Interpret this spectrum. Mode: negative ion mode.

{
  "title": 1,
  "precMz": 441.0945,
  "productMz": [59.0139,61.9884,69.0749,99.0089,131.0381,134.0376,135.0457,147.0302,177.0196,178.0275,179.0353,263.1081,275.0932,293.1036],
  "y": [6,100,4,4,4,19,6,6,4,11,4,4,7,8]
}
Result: Fragments with one fitting formula: 59.0139 C2H3O2-. Tentative formulas, best first: C21H17N2O9- 0.29; C22H21N2O4S2- 0.09. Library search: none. CE 27.5.

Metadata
Species named by the depositors: Clematis chinensis
MS platform: Q Exactive
Project: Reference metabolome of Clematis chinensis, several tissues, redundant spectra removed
